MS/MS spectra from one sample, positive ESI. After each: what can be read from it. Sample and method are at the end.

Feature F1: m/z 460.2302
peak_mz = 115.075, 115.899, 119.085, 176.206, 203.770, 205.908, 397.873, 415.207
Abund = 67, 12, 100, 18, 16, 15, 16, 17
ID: Low-mass fragments fit 119.085 C9H11+, 115.075 C6H11O2+. Ranked ion formulas (unconfirmed): C25H34NO7+ (score 0.23, explains 43%). Retention time: 11.2 min.

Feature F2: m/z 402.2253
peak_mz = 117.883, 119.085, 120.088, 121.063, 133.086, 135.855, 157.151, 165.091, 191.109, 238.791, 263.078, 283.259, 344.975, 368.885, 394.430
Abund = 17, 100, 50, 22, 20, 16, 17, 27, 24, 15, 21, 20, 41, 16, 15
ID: Tentative composition C23H32NO5+. Retention time: 11.3 min.

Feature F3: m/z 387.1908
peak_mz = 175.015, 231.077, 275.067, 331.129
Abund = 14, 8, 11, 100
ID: Neutral losses: C4H8 to 331.129. Ranked ion formulas (unconfirmed): C19H32O6P+ (score 0.54, explains 100%). If C19H32O6P+: assigned ions: 331.129 C15H24O6P+, 275.067 C11H16O6P+, 231.077 C10H16O4P+, 175.015 C6H8O4P+. Retention time: 11.3 min.

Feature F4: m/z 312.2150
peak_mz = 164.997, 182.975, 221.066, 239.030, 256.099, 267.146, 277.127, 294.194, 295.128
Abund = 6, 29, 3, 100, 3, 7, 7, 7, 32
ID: Composition C17H30NO4+; not identified further. A better scan would help confirm this. Much of the strong signal is not assigned to this ion. Retention time: 11.3 min.

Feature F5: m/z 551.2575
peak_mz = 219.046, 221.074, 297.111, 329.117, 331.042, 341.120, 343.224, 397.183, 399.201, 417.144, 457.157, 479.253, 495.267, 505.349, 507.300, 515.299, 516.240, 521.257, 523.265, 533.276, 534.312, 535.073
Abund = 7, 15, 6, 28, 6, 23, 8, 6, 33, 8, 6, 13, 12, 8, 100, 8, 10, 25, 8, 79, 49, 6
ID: Tentative composition C30H40NaO8+. A better scan would help confirm this. Retention time: 11.3 min.

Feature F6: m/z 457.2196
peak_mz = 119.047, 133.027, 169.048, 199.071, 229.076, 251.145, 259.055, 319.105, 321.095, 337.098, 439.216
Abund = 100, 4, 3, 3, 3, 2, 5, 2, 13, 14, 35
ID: Tentative composition C26H33O7+. This ion alone may not settle the call. Much of the strong signal is not assigned to this ion. Retention time: 11.4 min.

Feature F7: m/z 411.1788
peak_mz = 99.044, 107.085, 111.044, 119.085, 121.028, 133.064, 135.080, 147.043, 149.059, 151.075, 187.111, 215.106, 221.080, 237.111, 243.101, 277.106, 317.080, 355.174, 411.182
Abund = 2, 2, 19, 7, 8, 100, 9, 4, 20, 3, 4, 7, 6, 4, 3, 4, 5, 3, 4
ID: Ranked ion formulas (unconfirmed): C24H27O6+ (score 0.58, explains 92%). If C24H27O6+: fragments: 277.106 C15H17O5+, 237.111 C13H17O4+, 221.080 C12H13O4+, 215.106 C14H15O2+, 149.059 C9H9O2+, 147.043 C9H7O2+, 135.080 C9H11O+, 133.064 C9H9O+, 121.028 C7H5O2+, 119.085 C9H11+, 111.044 C6H7O2+. Retention time: 11.4 min.

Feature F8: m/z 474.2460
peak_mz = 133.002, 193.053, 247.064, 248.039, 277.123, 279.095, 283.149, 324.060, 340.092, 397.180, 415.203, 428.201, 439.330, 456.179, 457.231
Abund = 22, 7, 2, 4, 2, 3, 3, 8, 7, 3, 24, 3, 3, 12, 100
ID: Tentative composition C26H36NO7+. A better scan would help confirm this. Much of the strong signal is not assigned to this ion. Retention time: 11.5 min.

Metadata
Organism: Homo sapiens
Instrument: LTQ Orbitrap Velos
Preparation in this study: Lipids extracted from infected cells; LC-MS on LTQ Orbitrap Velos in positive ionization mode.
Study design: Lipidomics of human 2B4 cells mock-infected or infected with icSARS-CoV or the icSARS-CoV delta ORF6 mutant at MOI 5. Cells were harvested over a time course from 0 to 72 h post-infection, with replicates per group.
Sample metadata: method: lipidomics, positive ionization, LTQ Orbitrap Velos; time: 72 h post-infection; dose: MOI 5; material: cells; treatment: icSARS-CoV infection; strain: 2B4
Dataset: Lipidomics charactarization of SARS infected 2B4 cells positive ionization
Keywords: proteomics
Accession: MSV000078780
